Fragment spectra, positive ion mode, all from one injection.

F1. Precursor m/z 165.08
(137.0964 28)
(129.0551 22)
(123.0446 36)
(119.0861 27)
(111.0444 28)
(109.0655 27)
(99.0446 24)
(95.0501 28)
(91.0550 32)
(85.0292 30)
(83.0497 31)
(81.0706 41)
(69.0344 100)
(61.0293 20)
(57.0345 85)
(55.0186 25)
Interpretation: Low-mass fragments fit 119.0861 C9H11+, 95.0501 C6H7O+, 91.0550 C7H7+, 57.0345 C3H5O+. Possible markers: 91.0550 (benzyl or tropylium). No formula scored well. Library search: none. Retention time: 5.6 min.

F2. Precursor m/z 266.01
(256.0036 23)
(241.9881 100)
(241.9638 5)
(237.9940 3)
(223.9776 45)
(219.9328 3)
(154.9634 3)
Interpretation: Likely inorganic or metal-containing ion. Confidence 0.80. Retention time: 1.1 min.

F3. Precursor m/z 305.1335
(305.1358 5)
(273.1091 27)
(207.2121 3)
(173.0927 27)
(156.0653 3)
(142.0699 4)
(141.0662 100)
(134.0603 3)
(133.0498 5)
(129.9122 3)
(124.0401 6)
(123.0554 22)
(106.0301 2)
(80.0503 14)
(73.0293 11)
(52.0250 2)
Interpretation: Low-mass fragments fit 173.0927 C7H13N2O3+, 141.0662 C6H9N2O2+, 80.0503 C5H6N+, 73.0293 C3H5O2+. No formula scored well. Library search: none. Retention time: 6.4 min.

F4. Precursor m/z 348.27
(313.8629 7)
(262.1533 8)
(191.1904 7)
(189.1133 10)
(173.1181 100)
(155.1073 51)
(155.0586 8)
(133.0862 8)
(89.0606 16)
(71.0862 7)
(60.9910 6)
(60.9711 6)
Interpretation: Low-mass fragments fit 89.0606 C4H9O2+, 71.0862 C5H11+. Possible markers: 89.0606 (polyethylene glycol unit). No formula scored well. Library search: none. Retention time: 2.1 min.

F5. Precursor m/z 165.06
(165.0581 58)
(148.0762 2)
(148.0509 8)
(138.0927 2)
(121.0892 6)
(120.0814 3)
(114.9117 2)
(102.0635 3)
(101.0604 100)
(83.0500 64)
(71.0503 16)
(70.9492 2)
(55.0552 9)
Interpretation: Low-mass fragments fit 101.0604 C5H9O2+, 71.0503 C4H7O+, 55.0552 C4H7+. No formula scored well. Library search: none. Retention time: 5.3 min.

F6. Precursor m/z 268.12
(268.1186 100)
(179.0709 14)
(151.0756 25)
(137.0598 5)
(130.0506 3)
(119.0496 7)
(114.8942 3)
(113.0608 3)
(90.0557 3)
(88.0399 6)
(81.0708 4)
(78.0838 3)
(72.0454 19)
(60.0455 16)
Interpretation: Low-mass fragments fit 130.0506 C5H8NO3+, 113.0608 C6H9O2+, 90.0557 C3H8NO2+, 88.0399 C3H6NO2+, 81.0708 C6H9+, 72.0454 C3H6NO+, 60.0455 C2H6NO+. No formula scored well. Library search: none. Retention time: 2.4 min.

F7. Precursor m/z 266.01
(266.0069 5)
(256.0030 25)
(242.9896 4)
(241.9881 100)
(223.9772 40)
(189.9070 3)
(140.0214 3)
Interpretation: Likely inorganic or metal-containing ion. Confidence 0.80. Retention time: 0.7 min.

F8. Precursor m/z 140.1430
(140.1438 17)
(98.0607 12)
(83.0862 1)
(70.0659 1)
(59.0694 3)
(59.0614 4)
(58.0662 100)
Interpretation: Low-mass fragments fit 58.0662 C3H8N+. No formula scored well. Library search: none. Retention time: 6.4 min.

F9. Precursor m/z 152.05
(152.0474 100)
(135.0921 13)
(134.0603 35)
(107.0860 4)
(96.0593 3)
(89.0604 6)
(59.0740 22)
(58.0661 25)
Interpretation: Low-mass fragments fit 89.0604 C4H9O2+, 58.0661 C3H8N+. Possible markers: 89.0604 (polyethylene glycol unit). No formula scored well. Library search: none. Retention time: 5.1 min.

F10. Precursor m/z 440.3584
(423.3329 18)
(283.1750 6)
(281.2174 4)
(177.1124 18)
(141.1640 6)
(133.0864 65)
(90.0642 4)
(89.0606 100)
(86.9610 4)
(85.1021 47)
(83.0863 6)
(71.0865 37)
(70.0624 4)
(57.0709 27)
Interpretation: Low-mass fragments fit 141.1640 C10H21+, 89.0606 C4H9O2+, 85.1021 C6H13+, 83.0863 C6H11+, 71.0865 C5H11+, 57.0709 C4H9+. Possible markers: 89.0606 (polyethylene glycol unit). No formula scored well. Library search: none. Retention time: 2.3 min.

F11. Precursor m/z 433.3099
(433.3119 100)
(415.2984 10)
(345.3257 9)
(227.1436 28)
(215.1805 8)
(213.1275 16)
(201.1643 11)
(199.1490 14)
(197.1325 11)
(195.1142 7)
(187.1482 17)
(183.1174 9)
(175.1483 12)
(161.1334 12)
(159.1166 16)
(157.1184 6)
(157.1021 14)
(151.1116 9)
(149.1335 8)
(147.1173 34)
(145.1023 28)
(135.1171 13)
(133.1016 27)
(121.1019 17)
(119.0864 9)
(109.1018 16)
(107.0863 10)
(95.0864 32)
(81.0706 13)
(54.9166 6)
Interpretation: Low-mass fragments fit 161.1334 C12H17+, 157.1021 C12H13+, 149.1335 C11H17+, 147.1173 C11H15+, 145.1023 C11H13+, 135.1171 C10H15+, 133.1016 C10H13+, 121.1019 C9H13+, 119.0864 C9H11+, 109.1018 C8H13+, 107.0863 C8H11+, 95.0864 C7H11+, 81.0706 C6H9+. No formula scored well. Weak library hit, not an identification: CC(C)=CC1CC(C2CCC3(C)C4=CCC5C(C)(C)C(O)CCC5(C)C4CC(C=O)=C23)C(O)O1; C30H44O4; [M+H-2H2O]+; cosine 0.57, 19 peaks. Retention time: 6.2 min.

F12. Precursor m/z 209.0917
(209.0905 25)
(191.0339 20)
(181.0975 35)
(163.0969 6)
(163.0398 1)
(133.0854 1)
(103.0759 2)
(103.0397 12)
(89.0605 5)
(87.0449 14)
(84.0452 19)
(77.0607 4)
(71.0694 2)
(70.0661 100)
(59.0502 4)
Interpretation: Low-mass fragments fit 103.0397 C4H7O3+, 87.0449 C4H7O2+, 84.0452 C4H6NO+, 70.0661 C4H8N+. Possible markers: 84.0452 (glutamate or glutamine fragment), 70.0661 (proline immonium). No formula scored well. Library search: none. Retention time: 6.7 min.

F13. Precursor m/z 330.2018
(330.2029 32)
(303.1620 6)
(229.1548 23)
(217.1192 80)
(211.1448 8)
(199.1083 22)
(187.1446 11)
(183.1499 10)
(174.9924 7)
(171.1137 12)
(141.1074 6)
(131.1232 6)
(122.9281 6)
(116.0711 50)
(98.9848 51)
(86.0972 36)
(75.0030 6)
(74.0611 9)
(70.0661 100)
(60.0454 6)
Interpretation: Low-mass fragments fit 116.0711 C5H10NO2+, 86.0972 C5H12N+, 74.0611 C3H8NO+, 70.0661 C4H8N+, 60.0454 C2H6NO+. Possible markers: 86.0972 (leucine or isoleucine immonium), 70.0661 (proline immonium). No formula scored well. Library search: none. Retention time: 6.7 min.

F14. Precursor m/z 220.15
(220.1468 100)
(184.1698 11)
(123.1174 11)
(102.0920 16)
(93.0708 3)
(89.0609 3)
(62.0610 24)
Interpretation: Low-mass fragments fit 62.0610 C2H8NO+. No formula scored well. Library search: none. Retention time: 2.1 min.

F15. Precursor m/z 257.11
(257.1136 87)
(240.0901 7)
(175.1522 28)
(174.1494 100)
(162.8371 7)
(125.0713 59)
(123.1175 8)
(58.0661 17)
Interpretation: Low-mass fragments fit 58.0661 C3H8N+. No formula scored well. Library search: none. Retention time: 4.4 min.

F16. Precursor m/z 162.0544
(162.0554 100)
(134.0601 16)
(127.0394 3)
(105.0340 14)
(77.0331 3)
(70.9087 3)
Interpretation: No formula scored well. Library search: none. Retention time: 3.9 min.

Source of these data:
Source: Mesorhizobium_sp
MS platform: Q Exactive
Preparation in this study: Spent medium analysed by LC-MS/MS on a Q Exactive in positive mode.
This injection: treatment: bacterial isolate incubation in plant exudates; material: spent medium; method: Q Exactive, positive mode, LC-MS/MS; strain: URHA0056
Dataset: Avena isolates exudates uptake
Keywords: Avena, isolates, exudates, uptake
Accession: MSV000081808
